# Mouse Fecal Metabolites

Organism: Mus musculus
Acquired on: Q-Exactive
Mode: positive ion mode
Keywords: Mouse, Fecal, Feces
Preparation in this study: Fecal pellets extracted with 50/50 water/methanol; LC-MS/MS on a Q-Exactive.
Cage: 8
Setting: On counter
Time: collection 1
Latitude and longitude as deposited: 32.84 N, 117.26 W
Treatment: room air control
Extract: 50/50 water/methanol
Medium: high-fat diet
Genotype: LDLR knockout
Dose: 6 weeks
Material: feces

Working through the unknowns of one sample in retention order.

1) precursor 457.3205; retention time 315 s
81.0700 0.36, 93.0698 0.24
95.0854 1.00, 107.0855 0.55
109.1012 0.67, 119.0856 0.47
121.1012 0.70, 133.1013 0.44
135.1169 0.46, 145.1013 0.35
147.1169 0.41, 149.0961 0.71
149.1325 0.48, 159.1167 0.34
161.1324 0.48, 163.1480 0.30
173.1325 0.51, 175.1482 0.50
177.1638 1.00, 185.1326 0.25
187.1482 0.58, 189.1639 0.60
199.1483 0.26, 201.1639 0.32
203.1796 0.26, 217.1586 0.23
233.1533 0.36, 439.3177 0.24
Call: By mass alone: 173.1325 C13H17+, 163.1480 C12H19+, 161.1324 C12H17+, 159.1167 C12H15+, 149.1325 C11H17+, 147.1169 C11H15+, 145.1013 C11H13+, 135.1169 C10H15+, 133.1013 C10H13+, 119.0856 C9H11+, 109.1012 C8H13+, 107.0855 C8H11+, 95.0854 C7H11+, 93.0698 C7H9+, 81.0700 C6H9+. Tentative formulas, best first: C31H41N2O+ (score 0.21, explains 96%).

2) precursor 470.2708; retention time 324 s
57.0704 0.24 C4H9+, 69.0702 0.45 C5H9+
71.0858 0.25 C5H11+, 81.0700 0.47 C6H9+
83.0856 0.23 C6H11+, 95.0855 0.58 C7H11+
98.9841 0.46 C2H4KO2+, 107.0855 0.29 C8H11+
109.1013 0.40 C8H13+, 121.1012 0.32
133.1015 0.21 C10H13+, 135.1169 0.24 C10H15+
149.0963 0.26 C10H13O+, 155.0104 0.77 C5H8KO3+
190.0500 0.28, 280.0630 0.49
299.2570 0.71 C18H35O3+, 314.2106 0.24 C15H33KNO3+
316.2263 0.28, 332.2221 0.24
334.1107 0.31, 336.1256 0.69
342.2060 0.41 C16H33KNO4+, 360.2163 0.40
384.2171 0.27, 402.2347 0.30
420.2379 1.00, 421.2428 0.28
Call: Ion formula probably C23H45KNO4S+. This ion alone may not settle the call.

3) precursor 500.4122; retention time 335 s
81.0699 0.23 C6H9+, 95.0854 0.49 C7H11+
107.0855 0.23 C8H11+, 109.1011 0.37 C8H13+
111.0804 0.17 C7H11O+, 119.0857 0.16 C9H11+
121.1012 0.21, 133.1014 0.18 C10H13+
135.1169 0.23 C10H15+, 147.1171 0.17 C11H15+
149.1327 0.21 C11H17+, 155.0124 0.15
161.1325 0.20 C12H17+, 163.1480 0.26 C12H19+
175.1481 0.18 C13H19+, 177.1636 0.15 C13H21+
189.1641 0.20 C14H21+, 201.1638 0.16 C15H21+
203.1794 0.33 C15H23+, 215.1793 0.17 C16H23+
217.1949 0.15 C16H25+, 219.1742 0.14 C15H23O+
229.1952 0.15 C17H25+, 247.2052 0.15 C17H27O+
313.2728 1.00 C19H37O3+, 423.3630 0.34 C30H47O+ (loss of C2H7NO2)
424.3648 0.15, 441.3730 0.30 C30H49O2+ (loss of C2H5NO)
Call: Ion formula probably C32H54NO3+.

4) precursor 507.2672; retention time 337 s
57.0339 0.04 C3H5O+, 57.0703 0.13 C4H9+
69.0701 0.06 C5H9+, 70.0654 0.10
71.0858 0.12 C5H11+, 81.0700 0.09 C6H9+
83.0856 0.06 C6H11+, 85.1012 0.07 C6H13+
86.0964 0.05, 89.0596 0.04 C4H9O2+
95.0855 0.13 C7H11+, 97.1011 0.04 C7H13+
104.1070 0.07, 109.1012 0.09 C8H13+
117.0546 0.11 C5H9O3+, 145.0861 0.12 C7H13O3+
155.0101 0.06, 176.9924 0.51 C3H7NaO5P+
195.0031 1.00 C3H9NaO6P+, 225.1594 0.06
269.0394 0.08, 285.2423 0.07 C17H33O3+
313.2727 0.48 C19H37O3+, 314.2761 0.11
337.2729 0.21, 415.2224 0.12
489.2598 0.05 C22H43NaO8P+ (loss of H2O), 507.2694 0.54 precursor
Call: Likely the lipid LPG 16:0 (C22H45O9P, [M+Na]+).

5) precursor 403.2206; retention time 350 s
69.0707 0.01 C5H9+, 85.0770 0.02
107.8512 0.01, 109.1021 0.02 C8H13+
120.0819 0.02, 121.0664 0.09
123.0454 0.02 C7H7O2+, 129.0196 0.02
134.9818 0.18 CH5NaO4P+, 137.0609 0.02 C8H9O2+
166.0891 0.02, 187.0039 0.01
191.0080 0.21 C4H9NaO5P+, 209.7953 0.01
262.8215 0.01, 307.1818 0.01
309.2393 0.10 C17H34NaO3+ (loss of CH3O3P), 338.8616 0.01
371.2003 0.02, 372.2996 0.01
385.2056 0.06, 403.2216 1.00 precursor
Call: Ion formula probably C18H37NaO6P+.

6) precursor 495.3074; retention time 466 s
57.0339 0.03, 67.0546 0.05 C5H7+
69.0702 0.05 C5H9+, 81.0700 0.10 C6H9+
83.0856 0.05 C6H11+, 95.0855 0.11 C7H11+
97.1012 0.05 C7H13+, 98.9841 0.57 H4O4P+
109.1012 0.06 C8H13+, 155.0104 1.00 C3H8O5P+
156.0139 0.04, 173.0210 0.21 C3H10O6P+
229.0470 0.13 C6H14O7P+
Call: Ion C24H48O8P+, likely [M+H]+ of C24H47O8P; structure open. Likely class: Glycerophospholipids.
